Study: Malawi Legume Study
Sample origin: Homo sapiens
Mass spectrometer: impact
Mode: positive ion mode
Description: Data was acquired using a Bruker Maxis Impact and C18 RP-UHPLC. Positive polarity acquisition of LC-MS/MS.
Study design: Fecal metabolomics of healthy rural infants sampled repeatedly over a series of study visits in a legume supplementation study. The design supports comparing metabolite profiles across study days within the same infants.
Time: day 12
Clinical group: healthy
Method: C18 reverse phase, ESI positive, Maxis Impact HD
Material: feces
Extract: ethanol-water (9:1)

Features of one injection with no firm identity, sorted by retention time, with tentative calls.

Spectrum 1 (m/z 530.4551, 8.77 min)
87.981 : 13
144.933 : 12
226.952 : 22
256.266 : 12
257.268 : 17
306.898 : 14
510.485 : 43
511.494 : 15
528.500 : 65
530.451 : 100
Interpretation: Ion formula C32H61NNaO3+; adduct and structure open. This ion alone may not settle the call. Some main peaks are unassigned, so the spectrum may be mixed.

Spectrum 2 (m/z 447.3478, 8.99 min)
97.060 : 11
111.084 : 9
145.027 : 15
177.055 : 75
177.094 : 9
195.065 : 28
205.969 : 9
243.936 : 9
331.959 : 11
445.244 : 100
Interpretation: Tentative composition C28H47O4+. This scan alone may not settle the call.

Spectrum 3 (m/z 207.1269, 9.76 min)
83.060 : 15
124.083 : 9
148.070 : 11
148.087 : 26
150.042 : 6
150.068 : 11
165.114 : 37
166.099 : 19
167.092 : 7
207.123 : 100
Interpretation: Formula: undetermined. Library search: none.

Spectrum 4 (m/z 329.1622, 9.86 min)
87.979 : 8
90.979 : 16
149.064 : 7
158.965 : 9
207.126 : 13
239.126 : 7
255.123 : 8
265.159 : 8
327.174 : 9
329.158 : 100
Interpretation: Formula: undetermined. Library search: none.

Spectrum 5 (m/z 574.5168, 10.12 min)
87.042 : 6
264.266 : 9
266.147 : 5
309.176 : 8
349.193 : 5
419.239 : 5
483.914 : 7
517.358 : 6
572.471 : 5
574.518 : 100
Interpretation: Ion formula C35H69NNaO3+; adduct and structure open. This ion alone may not settle the call.

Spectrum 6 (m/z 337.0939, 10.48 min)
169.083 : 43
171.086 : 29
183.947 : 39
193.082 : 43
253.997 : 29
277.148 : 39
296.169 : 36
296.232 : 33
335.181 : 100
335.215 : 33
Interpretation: Low-mass fragments fit 171.086 C6H11N4O2+. Formula: undetermined. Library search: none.
